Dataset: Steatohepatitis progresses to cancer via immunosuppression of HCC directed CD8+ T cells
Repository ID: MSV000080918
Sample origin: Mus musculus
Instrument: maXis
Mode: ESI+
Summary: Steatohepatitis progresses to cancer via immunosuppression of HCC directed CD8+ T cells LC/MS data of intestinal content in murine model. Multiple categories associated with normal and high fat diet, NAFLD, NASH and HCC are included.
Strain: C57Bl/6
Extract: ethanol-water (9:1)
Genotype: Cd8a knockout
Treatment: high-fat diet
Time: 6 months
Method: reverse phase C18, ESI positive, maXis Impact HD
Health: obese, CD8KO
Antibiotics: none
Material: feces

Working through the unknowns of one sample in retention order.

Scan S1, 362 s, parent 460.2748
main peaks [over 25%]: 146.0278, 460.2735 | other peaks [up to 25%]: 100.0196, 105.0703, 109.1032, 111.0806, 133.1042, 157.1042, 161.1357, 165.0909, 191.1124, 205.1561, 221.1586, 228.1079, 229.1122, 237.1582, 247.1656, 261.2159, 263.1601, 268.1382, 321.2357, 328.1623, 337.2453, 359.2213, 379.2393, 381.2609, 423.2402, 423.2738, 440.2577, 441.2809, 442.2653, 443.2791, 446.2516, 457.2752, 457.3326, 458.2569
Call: Losses from the precursor: H2O to 442.2653. Low-mass fragments fit 109.1032 C8H13+. No formula scored well. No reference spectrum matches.

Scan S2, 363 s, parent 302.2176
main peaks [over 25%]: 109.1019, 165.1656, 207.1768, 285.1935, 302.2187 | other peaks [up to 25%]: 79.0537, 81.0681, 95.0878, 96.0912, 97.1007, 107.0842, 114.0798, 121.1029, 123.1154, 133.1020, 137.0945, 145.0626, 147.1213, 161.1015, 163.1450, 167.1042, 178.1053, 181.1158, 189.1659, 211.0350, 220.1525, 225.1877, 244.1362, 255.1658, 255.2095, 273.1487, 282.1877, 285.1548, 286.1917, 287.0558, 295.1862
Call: Losses from the precursor: NH3 to 285.1935. Tentative composition C16H32NO2S+. A better scan would help confirm this.

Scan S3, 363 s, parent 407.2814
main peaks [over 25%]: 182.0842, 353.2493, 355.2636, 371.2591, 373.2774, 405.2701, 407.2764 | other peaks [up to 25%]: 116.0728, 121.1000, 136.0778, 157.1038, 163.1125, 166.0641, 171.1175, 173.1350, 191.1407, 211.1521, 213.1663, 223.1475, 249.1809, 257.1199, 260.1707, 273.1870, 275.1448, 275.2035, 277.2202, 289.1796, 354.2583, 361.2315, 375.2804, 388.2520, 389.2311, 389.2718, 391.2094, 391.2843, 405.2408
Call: Losses from the precursor: H2O to 389.2718, 2 H2O to 371.2591, 3 H2O to 353.2493. Low-mass fragments fit 116.0728 C5H10NO2+. No formula scored well. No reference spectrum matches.

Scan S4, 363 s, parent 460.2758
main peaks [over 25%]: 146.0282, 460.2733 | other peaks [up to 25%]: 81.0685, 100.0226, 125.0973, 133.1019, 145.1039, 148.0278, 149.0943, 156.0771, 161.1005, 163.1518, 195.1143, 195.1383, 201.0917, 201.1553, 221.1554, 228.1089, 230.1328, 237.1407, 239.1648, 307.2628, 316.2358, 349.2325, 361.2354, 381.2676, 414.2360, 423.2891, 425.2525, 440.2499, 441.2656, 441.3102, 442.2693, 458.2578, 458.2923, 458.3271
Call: Peaks explained: 146.0282 C5H8NO2S+, 145.1039 C8H17S+, 100.0226 C4H6NS+. Tentative composition C23H42NO6S+.

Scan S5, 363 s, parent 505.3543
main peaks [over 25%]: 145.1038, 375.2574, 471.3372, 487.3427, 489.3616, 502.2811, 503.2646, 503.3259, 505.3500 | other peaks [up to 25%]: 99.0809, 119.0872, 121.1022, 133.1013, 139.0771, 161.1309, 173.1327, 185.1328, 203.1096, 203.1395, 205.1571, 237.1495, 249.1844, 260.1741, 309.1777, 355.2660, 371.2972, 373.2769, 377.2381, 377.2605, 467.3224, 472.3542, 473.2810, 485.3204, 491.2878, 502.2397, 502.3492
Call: Losses from the precursor: H2O to 487.3427. Tentative composition C30H49O6+.

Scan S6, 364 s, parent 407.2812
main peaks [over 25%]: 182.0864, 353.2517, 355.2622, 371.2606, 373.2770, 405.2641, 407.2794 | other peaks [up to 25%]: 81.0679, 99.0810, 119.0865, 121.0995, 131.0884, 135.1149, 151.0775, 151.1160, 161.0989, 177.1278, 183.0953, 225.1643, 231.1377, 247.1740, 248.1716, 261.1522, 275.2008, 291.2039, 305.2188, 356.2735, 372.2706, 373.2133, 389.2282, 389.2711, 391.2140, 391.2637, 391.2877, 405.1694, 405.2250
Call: Losses from the precursor: H2O to 389.2711, 2 H2O to 371.2606, 3 H2O to 353.2517. Fragment formulas: 389.2711 C24H37O4+, 371.2606 C24H35O3+, 353.2517 C24H33O2+, 177.1278 C12H17O+, 151.0775 C9H11O2+, 119.0865 C9H11+. Tentative composition C24H39O5+.

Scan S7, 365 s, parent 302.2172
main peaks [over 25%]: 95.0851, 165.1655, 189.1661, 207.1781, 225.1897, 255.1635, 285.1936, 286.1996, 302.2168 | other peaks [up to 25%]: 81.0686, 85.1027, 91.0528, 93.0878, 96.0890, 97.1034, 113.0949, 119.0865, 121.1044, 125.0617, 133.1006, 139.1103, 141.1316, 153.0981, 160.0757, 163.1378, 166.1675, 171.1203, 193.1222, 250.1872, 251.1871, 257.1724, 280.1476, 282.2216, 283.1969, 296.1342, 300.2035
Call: Tentative composition C16H32NO2S+. A better scan would help confirm this.

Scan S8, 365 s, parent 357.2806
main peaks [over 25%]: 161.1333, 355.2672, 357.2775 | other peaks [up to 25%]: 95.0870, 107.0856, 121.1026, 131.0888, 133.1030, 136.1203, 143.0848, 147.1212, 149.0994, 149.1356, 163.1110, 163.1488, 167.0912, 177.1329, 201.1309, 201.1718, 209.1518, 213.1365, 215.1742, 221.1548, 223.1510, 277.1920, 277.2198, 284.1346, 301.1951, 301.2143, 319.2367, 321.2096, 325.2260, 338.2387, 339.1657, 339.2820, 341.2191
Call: Assigned ions: 277.2198 C18H29O2+, 163.1488 C12H19+, 163.1110 C11H15O+, 161.1333 C12H17+, 121.1026 C9H13+, 107.0856 C8H11+. Tentative composition C24H37O2+.

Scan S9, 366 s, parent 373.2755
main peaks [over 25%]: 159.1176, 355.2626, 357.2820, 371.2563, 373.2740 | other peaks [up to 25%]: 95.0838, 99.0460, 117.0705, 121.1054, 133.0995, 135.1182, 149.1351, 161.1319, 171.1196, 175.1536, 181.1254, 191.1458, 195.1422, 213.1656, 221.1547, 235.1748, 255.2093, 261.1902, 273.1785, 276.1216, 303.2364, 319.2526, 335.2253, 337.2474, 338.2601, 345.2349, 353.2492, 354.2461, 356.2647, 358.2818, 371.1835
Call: Assigned ions: 355.2626 C24H35O2+, 159.1176 C12H15+. The ion is C24H37O3+.

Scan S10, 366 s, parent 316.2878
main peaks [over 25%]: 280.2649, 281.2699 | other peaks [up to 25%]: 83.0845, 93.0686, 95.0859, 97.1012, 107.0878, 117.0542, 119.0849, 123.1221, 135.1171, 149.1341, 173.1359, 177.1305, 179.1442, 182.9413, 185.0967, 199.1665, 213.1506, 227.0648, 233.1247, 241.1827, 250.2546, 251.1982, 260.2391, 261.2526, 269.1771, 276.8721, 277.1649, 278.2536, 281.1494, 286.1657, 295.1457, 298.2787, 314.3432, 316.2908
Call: Losses from the precursor: H2O to 298.2787, 2 H2O to 280.2649. Assigned ions: 280.2649 C18H34NO+, 135.1171 C10H15+, 95.0859 C7H11+. Tentative composition C18H38NO3+.

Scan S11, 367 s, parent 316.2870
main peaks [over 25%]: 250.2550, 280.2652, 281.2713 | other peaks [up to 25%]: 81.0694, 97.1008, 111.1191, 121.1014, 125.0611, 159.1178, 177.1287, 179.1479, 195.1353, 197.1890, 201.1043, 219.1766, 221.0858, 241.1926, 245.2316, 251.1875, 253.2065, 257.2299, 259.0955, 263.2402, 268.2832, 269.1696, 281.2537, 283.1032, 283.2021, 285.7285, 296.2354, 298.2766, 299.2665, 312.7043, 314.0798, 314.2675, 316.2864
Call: Losses from the precursor: H2O to 298.2766, 2 H2O to 280.2652. Fragments: 280.2652 C18H34NO+, 263.2402 C18H31O+, 250.2550 C17H32N+. Tentative composition C18H38NO3+.

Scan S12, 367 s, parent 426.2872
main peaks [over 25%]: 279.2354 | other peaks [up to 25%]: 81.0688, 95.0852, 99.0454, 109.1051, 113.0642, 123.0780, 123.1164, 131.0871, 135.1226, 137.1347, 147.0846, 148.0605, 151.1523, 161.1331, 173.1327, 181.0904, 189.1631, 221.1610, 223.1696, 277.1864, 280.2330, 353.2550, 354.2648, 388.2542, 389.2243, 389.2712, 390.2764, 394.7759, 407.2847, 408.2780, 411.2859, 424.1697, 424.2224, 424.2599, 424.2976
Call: Peaks explained: 279.2354 C18H31O2+, 81.0688 C6H9+. Tentative composition C23H40NO6+.

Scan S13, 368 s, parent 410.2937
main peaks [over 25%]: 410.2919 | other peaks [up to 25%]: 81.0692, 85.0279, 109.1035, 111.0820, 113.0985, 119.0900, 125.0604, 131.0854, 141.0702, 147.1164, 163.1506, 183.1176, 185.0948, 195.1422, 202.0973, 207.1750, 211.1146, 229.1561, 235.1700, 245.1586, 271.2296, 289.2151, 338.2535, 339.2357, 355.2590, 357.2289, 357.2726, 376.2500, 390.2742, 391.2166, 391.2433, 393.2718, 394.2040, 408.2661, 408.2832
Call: Tentative composition C23H40NO5+. A better scan would help confirm this.

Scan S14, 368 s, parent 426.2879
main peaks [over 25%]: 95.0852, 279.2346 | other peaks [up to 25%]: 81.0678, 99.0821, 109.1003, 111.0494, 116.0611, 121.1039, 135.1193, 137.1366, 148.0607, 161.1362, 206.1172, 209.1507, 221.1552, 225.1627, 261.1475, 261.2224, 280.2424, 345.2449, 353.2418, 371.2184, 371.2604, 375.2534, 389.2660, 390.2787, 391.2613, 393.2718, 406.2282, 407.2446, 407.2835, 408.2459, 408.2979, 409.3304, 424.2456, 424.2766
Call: Assigned ions: 279.2346 C18H31O2+, 148.0607 C5H10NO4+, 95.0852 C7H11+. Tentative composition C23H40NO6+.

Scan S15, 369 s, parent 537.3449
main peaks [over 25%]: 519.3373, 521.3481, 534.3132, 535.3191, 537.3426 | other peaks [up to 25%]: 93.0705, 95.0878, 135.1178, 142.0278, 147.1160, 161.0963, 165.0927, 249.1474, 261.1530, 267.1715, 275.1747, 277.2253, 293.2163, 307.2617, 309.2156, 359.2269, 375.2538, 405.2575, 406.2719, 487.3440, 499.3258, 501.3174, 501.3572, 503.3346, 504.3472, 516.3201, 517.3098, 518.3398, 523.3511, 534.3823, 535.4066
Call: Losses from the precursor: H2O to 519.3373. Low-mass fragments fit 135.1178 C10H15+, 93.0705 C7H9+. No formula scored well. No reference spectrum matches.

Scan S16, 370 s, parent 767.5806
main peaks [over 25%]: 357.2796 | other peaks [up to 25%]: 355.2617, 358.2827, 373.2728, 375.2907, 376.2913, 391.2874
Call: Peaks explained: 391.2874 C24H39O4+, 375.2907 C24H39O3+, 373.2728 C24H37O3+, 357.2796 C24H37O2+. Tentatively CC(CCC(=O)OC1CCC2(C)C(CCC3C2CC(O)C2(C)C(C(C)CCC(=O)O)CCC32)C1)C1CCC2C3CCC4CC(O)CCC4(C)C3CC(O)C12C or a related isomer (C48H78O7, [M+H]+).
Candidates for C48H78O7 [M+H]+, with the chance of each: CC(CCC(=O)OC1CCC2(C)C(C1)CC(O)C1C2CCC2(C)C(C(C)CCC(=O)O)CCC12)C1CCC2C3C(O)CC4CC(O)CCC4(C)C3CCC12C 0.12; CC(CCC(=O)OC1CCC2(C)C(CCC3C2CC(O)C2(C)C(C(C)CCC(=O)O)CCC32)C1)C1CCC2C3CCC4CC(O)CCC4(C)C3CC(O)C12C 0.08; CC(CCC(=O)O)C1CCC2C3C(O)CC4CC(OC(=O)CCC(C)C5CCC6C7CCC8CC(O)CCC8(C)C7CC(O)C56C)CCC4(C)C3CCC12C 0.03; CC(CCC(=O)OC1CCC2(C)C(C1)CC(O)C1C2CCC2(C)C(C(C)CCC(=O)O)CCC12)C1CCC2C3CC(O)C4CC(O)CCC4(C)C3CCC12C 0.03; CC(CCC(=O)OC1CC2CC(O)CCC2(C)C2CCC3(C)C(C(C)CCC(=O)O)CCC3C12)C1CCC2C3C(O)CC4CC(O)CCC4(C)C3CCC12C 0.03; something else 0.71
